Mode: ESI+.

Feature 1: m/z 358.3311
297.2768[10000] C19H37O2+; 240.2654[3123]; 282.2760[2603] C18H36NO+; 298.2791[2457]; 324.3602[1754]; 283.2602[796] C18H35O2+; 241.2674[551]; 261.2206[534]; 232.7683[487]; 145.0963[459]; 165.0869[450]; 149.0905[441]; 275.2000[441]; 300.2870[430] C18H38NO2+; 149.1269[404]
Assignment: Ion formula probably C21H44NO3+. Retention 8.9 min.

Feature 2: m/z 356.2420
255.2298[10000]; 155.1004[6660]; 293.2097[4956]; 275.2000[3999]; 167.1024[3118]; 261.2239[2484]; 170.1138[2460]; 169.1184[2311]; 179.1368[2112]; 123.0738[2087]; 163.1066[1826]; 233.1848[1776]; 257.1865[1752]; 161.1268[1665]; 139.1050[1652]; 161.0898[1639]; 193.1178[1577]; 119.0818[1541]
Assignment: Ion formula probably C19H34NO5+. Some main peaks are unassigned, so the spectrum may be mixed. Retention 8.0 min.

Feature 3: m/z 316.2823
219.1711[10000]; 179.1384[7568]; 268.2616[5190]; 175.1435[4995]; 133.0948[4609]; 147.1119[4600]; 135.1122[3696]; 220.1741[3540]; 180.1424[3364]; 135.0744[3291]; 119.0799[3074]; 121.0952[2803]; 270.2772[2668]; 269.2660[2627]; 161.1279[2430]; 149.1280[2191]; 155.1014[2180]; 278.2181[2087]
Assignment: Ion formula probably C18H38NO3+. A better scan would help confirm this. Some main peaks are unassigned, so the spectrum may be mixed. Retention 7.8 min.

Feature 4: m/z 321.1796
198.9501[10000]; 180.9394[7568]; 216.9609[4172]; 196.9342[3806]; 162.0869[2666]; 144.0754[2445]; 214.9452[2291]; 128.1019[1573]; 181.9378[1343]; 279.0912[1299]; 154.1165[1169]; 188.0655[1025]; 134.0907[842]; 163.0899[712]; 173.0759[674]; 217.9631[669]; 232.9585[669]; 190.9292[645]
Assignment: Ion formula probably C17H25N2O4+. The call may need more than this one scan. Some main peaks are unassigned, so the spectrum may be mixed. Retention 5.6 min.

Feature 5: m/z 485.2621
243.1314[10000]; 197.1247[9199] C5H17N4O4+; 132.0967[1609]; 244.1346[1285]; 198.1280[909]; 225.1202[842] C6H17N4O5+
Assignment: Composition C22H37N4O8+; not identified further. A better scan would help confirm this. Retention 3.3 min.

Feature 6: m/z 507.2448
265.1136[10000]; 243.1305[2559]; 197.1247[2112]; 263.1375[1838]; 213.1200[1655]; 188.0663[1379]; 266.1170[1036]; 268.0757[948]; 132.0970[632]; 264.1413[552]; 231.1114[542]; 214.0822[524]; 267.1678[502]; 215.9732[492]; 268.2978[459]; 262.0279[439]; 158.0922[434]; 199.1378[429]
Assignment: Ion formula probably C22H36N4NaO8+. This ion alone may not settle the call. Retention 3.3 min.

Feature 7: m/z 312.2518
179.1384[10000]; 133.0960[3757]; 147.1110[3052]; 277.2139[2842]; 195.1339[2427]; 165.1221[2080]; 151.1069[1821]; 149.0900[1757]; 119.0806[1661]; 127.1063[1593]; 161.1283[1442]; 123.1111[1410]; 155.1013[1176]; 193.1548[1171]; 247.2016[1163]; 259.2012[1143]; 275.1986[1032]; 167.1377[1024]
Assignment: Ion formula probably C18H34NO3+. A better scan would help confirm this. Some main peaks are unassigned, so the spectrum may be mixed. Retention 7.8 min.

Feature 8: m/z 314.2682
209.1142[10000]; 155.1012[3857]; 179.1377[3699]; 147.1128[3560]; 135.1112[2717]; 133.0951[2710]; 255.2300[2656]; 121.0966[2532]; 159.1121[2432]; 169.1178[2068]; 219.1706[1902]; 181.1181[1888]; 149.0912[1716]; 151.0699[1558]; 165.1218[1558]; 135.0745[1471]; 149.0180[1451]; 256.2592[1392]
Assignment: Ion formula probably C18H36NO3+. Some main peaks are unassigned, so the spectrum may be mixed. Retention 7.9 min.

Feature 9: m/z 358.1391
156.0761[10000] C6H10N3O2+; 229.0941[3604]; 183.0877[2437]; 168.0761[1796] C7H10N3O2+; 157.0797[1476]; 285.1214[1172] C16H17N2O3+; 230.0971[771]; 295.1055[576] C17H15N2O3+; 188.0658[515] C6H10N3O4+; 249.0984[415]
Assignment: Ion formula probably C18H20N3O5+. Retention 3.1 min.

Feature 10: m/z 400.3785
311.2931[10000] C20H39O2+; 283.2614[2195] C18H35O2+; 312.2965[2075]; 146.0760[457]; 284.2647[414]
Assignment: Ion formula probably C24H50NO3+. Retention 9.5 min.
Chance of each structure for C24H50NO3 [M]+: 28% 2-hydroxyethyl-dimethyl-(2-octadecanoyloxyethyl)azanium, CCCCCCCCCCCCCCCCCC(=O)OCC[N+](C)(C)CCO; 72% something else

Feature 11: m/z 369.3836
324.3249[10000] C21H42NO+; 325.3283[2328]; 283.2613[1037]
Assignment: [M+H]+ of C23H48N2O; a weak lead is Stearamidopropyl dimethylamine, CCCCCCCCCCCCCCCCCC(=O)NCCCN(C)C or something close to it. Retention 9.1 min.
Chance of each structure for C23H48N2O [M+H]+: 47% Stearamidopropyl dimethylamine, CCCCCCCCCCCCCCCCCC(=O)NCCCN(C)C; 53% something else

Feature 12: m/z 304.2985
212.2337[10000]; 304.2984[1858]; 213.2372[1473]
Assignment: Composition C21H38N+; not identified further. A better scan would help confirm this. Some main peaks are unassigned, so the spectrum may be mixed. Retention 8.2 min.

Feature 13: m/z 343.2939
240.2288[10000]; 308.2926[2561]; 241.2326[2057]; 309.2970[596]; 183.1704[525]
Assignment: Composition C19H39N2O3+; not identified further. Some main peaks are unassigned, so the spectrum may be mixed. Retention 7.4 min.

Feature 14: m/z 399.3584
296.2929[10000] C19H38NO+; 297.2961[1938]; 283.2611[1082] C18H35O2+; 309.2769[722] C20H37O2+
Assignment: Likely pendecamaine, CCCCCCCCCCCCCCCC(=O)NCCC[N+](C)(C)CC(=O)[O-] or a close isomer (C23H46N2O3, [M+H]+). Retention 9.1 min.
Chance of each structure for C23H46N2O3 [M+H]+: 80% pendecamaine, CCCCCCCCCCCCCCCC(=O)NCCC[N+](C)(C)CC(=O)[O-]; 20% something else

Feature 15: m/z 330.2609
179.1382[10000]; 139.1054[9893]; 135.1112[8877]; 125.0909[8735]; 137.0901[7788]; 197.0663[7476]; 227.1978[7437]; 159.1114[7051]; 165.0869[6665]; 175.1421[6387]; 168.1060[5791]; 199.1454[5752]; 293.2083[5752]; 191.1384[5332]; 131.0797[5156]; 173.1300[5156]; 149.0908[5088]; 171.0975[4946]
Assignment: Ion formula probably C18H36NO4+. A better scan would help confirm this. Some main peaks are unassigned, so the spectrum may be mixed. Retention 7.4 min.

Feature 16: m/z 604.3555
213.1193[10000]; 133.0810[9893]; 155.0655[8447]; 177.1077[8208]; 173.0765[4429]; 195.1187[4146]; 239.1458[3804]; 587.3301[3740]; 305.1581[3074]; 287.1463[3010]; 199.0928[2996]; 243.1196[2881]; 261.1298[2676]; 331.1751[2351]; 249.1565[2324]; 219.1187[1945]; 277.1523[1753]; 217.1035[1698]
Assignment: Ion formula probably C26H54NO14+. Some main peaks are unassigned, so the spectrum may be mixed. Retention 4.7 min.

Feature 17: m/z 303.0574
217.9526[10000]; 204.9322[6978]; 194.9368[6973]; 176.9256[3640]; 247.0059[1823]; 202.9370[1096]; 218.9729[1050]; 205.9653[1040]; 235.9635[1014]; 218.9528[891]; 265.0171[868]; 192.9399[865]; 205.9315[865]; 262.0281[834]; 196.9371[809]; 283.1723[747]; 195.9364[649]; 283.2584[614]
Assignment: Likely inorganic or metal-containing ion. Retention 6.6 min.

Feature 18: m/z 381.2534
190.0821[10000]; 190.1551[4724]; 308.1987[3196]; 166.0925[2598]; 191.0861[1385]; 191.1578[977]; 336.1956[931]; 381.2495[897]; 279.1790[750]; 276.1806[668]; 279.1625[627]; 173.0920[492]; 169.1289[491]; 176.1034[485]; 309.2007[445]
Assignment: Composition C24H33N2O2+; not identified further. Some main peaks are unassigned, so the spectrum may be mixed. Retention 6.2 min.

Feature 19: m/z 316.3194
316.3195[10000] C19H42NO2+ (precursor); 298.3085[3110] C19H40NO+; 272.2924[568] C17H38NO+; 299.3113[561]; 255.2289[338]; 254.2820[209] C17H36N+
Assignment: Ion formula probably C19H42NO2+. Retention 8.0 min.

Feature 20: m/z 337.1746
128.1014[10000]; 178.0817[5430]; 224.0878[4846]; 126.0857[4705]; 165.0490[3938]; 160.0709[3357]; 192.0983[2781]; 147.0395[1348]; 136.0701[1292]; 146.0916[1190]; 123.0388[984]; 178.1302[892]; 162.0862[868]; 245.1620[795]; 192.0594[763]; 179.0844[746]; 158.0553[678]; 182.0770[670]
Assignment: Likely formula C17H24N2O5 ([M+H]+, ion C17H25N2O5+). Some main peaks are unassigned, so the spectrum may be mixed. Retention 2.5 min.

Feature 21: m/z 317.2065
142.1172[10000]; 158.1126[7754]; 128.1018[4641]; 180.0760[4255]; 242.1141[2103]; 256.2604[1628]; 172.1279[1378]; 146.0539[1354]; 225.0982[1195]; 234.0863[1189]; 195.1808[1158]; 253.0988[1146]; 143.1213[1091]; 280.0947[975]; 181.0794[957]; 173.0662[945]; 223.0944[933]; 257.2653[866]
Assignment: Ion formula probably C15H29N2O5+. The call may need more than this one scan. Some main peaks are unassigned, so the spectrum may be mixed. Retention 3.8 min.

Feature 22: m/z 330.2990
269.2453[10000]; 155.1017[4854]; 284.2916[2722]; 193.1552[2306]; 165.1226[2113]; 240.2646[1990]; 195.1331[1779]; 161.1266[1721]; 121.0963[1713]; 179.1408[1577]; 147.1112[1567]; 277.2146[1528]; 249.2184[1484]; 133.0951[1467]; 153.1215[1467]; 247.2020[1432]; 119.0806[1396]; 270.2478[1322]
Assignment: Ion formula probably C19H40NO3+. Some main peaks are unassigned, so the spectrum may be mixed. Retention 8.3 min.

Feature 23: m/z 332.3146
284.2926[10000] C18H38NO+; 285.2963[2039]; 332.3148[1475] C19H42NO3+ (precursor); 314.3033[538] C19H40NO2+
Assignment: Likely formula C19H41NO3 ([M+H]+, ion C19H42NO3+). Retention 8.2 min.
Chance of each structure for C19H41NO3 [M+H]+: 20% CCCCCCCCCCCCCCC[N+]([O-])(CCO)CCO (in silico); 80% something else

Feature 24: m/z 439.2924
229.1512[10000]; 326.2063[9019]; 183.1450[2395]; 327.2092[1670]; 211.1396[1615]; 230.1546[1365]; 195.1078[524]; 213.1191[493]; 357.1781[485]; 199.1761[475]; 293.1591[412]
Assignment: Likely formula C22H38N4O5 ([M+H]+, ion C22H39N4O5+). Retention 4.6 min.

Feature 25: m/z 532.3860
277.2145[10000] C18H29O2+; 318.2390[7642]; 233.1864[5317]; 270.2422[3740] C16H32NO2+; 165.0860[3450]; 278.2172[3125]; 242.1722[3074] C13H24NO3+; 209.1132[2744]; 177.1081[2524]; 403.2328[2440] C20H35O8+; 133.0803[2133]; 220.1261[2072]; 172.1277[2000]; 155.1019[1653]; 263.2336[1493]; 234.1906[1477]; 319.2438[1433]; 147.0759[1278]
Assignment: Composition C28H54NO8+; not identified further. A better scan would help confirm this. Retention 9.5 min.

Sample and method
Source: Aspergillus niger
Acquired on: impact II
Study design: Aspergillus niger ATCC 1015 was grown in three different media (YPD, AF6 and EG:JM) to compare its metabolite profiles.
Strain: ATCC 1015
Medium: EG:JM
Study: Aspergillus niger ATCC 1015 in different media
